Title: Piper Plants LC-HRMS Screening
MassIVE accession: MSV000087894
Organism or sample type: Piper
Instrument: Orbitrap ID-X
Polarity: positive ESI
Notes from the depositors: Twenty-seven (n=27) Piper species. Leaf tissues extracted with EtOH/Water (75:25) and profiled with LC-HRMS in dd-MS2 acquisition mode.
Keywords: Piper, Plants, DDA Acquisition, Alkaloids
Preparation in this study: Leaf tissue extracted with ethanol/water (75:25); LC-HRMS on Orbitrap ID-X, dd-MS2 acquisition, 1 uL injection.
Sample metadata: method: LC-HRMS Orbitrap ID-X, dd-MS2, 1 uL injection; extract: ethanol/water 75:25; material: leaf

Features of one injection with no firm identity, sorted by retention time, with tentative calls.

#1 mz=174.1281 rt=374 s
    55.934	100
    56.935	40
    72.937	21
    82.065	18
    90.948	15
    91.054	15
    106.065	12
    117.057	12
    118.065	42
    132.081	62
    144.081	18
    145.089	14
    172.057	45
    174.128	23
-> C12H16N+; most likely C12H15N as [M+H]+. No structure assigned. Some main peaks are unassigned, so the spectrum may be mixed.

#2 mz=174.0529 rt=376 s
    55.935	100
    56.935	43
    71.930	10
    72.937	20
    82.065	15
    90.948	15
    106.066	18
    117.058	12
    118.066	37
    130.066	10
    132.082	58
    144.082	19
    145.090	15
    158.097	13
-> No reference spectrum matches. No confident formula. Fragments with one fitting formula: 82.065 C5H8N+.

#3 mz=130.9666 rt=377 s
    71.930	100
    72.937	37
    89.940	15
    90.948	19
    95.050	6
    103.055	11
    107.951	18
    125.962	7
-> Reads as inorganic or metal-containing ion.

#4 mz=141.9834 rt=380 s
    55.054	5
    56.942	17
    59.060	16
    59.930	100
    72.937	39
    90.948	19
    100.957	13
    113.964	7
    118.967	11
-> Reads as inorganic or metal-containing ion.

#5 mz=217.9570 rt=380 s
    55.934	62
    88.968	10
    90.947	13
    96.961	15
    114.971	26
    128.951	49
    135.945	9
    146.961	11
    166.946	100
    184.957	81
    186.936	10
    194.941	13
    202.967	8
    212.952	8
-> Reads as inorganic or metal-containing ion.

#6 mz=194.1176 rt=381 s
    58.065	56 <C3H8N+>
    59.073	5
    70.942	6
    82.933	12
    107.049	35 <C7H7O+ loss of C4H9NO>
    118.954	7
    128.986	5
    135.044	100 <C8H7O2+ loss of C3H9N>
    147.117	4
    158.157	4
-> [M]+ of C11H16NO2; a weak lead is (4-carboxyphenyl)methyl-trimethylazanium, C[N+](C)(C)Cc1ccc(C(=O)O)cc1 or something close to it.
Chance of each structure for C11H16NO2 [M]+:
- (4-carboxyphenyl)methyl-trimethylazanium, C[N+](C)(C)Cc1ccc(C(=O)O)cc1 47%
- (3-carboxyphenyl)methyl-trimethylazanium, C[N+](C)(C)Cc1cccc(C(=O)O)c1 6%
- none of these 47%

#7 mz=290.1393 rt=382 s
    69.069	20 <C5H9+>
    84.044	13 <C4H6NO+>
    84.081	9 <C5H10N+>
    94.131	5
    112.076	19 <C6H10NO+>
    147.075	6
    175.039	8 <C10H7O3+>
    190.026	38 <C10H6O4+•>
    201.040	6
    205.050	100 <C11H9O4+ loss of C5H11N>
-> [M+H]+ of C16H19NO4; a weak lead is COc1cc2c(cc1C=CC(=O)N1CCCCC1)OCO2 or something close to it.
Chance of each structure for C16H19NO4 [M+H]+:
- COc1cc2c(cc1C=CC(=O)N1CCCCC1)OCO2 40%
- COc1cc(C=CC(=O)N2CCCCC2)cc2c1OCO2 4%
- none of these 56%

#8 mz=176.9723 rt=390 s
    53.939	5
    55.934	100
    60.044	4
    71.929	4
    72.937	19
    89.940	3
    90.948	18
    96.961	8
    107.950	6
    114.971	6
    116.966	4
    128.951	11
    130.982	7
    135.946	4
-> Reads as inorganic or metal-containing ion.

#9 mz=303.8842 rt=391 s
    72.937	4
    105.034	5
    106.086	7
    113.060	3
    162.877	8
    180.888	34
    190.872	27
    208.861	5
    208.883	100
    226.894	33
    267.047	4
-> Reads as inorganic or metal-containing ion.

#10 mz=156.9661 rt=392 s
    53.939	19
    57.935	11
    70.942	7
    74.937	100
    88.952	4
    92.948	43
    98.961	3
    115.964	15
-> Reads as inorganic or metal-containing ion.

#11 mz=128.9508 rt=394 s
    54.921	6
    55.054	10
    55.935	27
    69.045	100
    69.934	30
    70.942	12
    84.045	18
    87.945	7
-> Tentative composition C2H3Cl2O2+. This spectrum alone may not be enough to confirm it. Some main peaks are unassigned, so the spectrum may be mixed.

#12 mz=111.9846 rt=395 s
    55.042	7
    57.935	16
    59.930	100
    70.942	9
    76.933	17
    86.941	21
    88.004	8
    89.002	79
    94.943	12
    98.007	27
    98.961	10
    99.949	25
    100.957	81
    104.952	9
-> Reads as inorganic or metal-containing ion.

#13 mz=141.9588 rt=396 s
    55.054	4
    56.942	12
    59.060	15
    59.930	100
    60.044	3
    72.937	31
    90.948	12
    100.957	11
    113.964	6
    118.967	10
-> Reads as inorganic or metal-containing ion.

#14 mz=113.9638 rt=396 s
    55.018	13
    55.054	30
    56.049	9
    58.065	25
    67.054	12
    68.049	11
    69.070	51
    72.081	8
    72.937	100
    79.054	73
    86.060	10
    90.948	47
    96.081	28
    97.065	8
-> Probably not a sample metabolite as such: iron adduct ion, FeC2H4NO+. A better scan would help confirm this.

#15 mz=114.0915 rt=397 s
    55.018	13 <C3H3O+ loss of C3H9N>
    55.054	33 <C4H7+ loss of C2H5NO>
    56.049	8 <C3H6N+ loss of C3H6O>
    58.065	20 <C3H8N+ loss of C3H4O>
    67.054	12 <C5H7+ loss of CH5NO>
    68.049	9 <C4H6N+ loss of C2H6O>
    69.070	47 <C5H9+ loss of CH3NO>
    72.081	7 <C4H10N+ loss of C2H2O>
    72.937	100
    79.054	62 <C6H7+ loss of H2O + NH3>
    86.060	7 <C4H8NO+ loss of C2H4>
    90.948	43
    96.081	21 <C6H10N+ loss of H2O>
    114.091	75 <C6H12NO+ (precursor)>
-> C6H12NO+; most likely C6H11NO as [M+H]+. No structure assigned.
Chance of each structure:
- Caprolactam, OC1=NCCCCC1 as [M+H]+ 12%
- Aminocaproic acid, NCCCCCC(=O)O as [M+H-H2O]+ 4%
- Leucine, CC(C)CC(N)C(=O)O as [M+H-H2O]+ 4%
- 3-iminohexan-2-one, CCCC(=N)C(C)=O as [M+H]+ 3%
- none of these 77%

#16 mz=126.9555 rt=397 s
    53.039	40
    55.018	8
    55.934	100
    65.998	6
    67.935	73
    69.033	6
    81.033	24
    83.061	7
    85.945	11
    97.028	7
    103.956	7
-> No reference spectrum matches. No confident formula.

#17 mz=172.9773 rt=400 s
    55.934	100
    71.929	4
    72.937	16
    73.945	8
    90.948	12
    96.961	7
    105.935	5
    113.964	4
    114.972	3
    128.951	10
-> Reads as inorganic or metal-containing ion.

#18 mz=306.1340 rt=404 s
    61.001	5
    70.065	6 <C4H8N+>
    74.905	6
    98.060	32 <C5H8NO+>
    149.059	5 <C9H9O2+>
    160.039	9 <C9H6NO2+>
    177.054	6 <C10H9O3+>
    192.042	15 <C10H8O4+•>
    220.037	87 <C11H8O5+•>
    222.040	17
    235.061	100 <C12H11O5+ loss of C4H9N>
    250.071	13 <C12H12NO5+ loss of C4H8>
-> [M+H]+ of C16H19NO5; a weak lead is COc1c(C=CC(=O)N2CCCC2)cc2c(c1OC)OCO2 or something close to it.
Chance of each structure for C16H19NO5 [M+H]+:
- COc1c(C=CC(=O)N2CCCC2)cc2c(c1OC)OCO2 28%
- COc1cc(C=CC(=O)N2CCCC2)c(OC)c2c1OCO2 28%
- none of these 44%

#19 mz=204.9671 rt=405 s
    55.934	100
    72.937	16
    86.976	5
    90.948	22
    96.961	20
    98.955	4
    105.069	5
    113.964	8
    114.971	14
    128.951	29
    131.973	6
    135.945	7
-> Reads as inorganic or metal-containing ion.

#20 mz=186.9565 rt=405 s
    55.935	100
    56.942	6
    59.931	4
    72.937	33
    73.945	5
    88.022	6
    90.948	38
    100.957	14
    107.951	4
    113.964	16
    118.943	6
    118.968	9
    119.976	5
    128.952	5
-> Reads as inorganic or metal-containing ion.

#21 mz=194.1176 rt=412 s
    58.065	54 <C3H8N+>
    59.073	4
    82.933	9
    107.049	29 <C7H7O+ loss of C4H9NO>
    118.954	14
    135.044	100 <C8H7O2+ loss of C3H9N>
    146.873	4
    194.117	5 <C11H16NO2+ (precursor)>
-> [M]+ of C11H16NO2; a weak lead is (4-carboxyphenyl)methyl-trimethylazanium, C[N+](C)(C)Cc1ccc(C(=O)O)cc1 or something close to it.
Chance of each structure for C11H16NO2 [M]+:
- (4-carboxyphenyl)methyl-trimethylazanium, C[N+](C)(C)Cc1ccc(C(=O)O)cc1 47%
- (3-carboxyphenyl)methyl-trimethylazanium, C[N+](C)(C)Cc1cccc(C(=O)O)c1 6%
- none of these 47%

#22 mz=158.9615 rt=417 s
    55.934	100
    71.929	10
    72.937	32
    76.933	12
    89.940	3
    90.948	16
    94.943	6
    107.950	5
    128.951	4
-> Reads as inorganic or metal-containing ion.

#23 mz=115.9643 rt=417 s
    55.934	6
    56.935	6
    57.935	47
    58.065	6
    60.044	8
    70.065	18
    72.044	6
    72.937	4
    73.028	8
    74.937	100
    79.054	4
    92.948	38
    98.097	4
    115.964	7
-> Probably not a sample metabolite as such: nickel adduct ion, NiC2H4NO+.

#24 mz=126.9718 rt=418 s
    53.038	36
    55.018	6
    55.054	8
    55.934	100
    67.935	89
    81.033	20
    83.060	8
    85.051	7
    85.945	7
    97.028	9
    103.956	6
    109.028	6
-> Probably not a sample metabolite as such: iron adduct ion, FeC3H5NO+.

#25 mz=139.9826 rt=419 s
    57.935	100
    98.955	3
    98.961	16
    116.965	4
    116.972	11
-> Reads as inorganic or metal-containing ion.

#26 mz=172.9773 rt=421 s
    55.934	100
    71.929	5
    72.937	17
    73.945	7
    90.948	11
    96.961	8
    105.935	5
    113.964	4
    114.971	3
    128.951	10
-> Reads as inorganic or metal-containing ion.

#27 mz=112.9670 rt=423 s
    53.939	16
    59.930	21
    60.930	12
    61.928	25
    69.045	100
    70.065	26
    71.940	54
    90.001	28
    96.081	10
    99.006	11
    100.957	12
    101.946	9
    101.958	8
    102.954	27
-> Reads as inorganic or metal-containing ion.

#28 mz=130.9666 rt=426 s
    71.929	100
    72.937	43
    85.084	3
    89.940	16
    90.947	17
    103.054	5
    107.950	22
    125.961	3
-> Reads as inorganic or metal-containing ion.

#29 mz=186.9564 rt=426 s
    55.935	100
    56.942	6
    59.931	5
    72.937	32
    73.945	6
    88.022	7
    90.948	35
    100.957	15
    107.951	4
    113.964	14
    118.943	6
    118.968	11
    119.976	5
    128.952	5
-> Reads as inorganic or metal-containing ion.
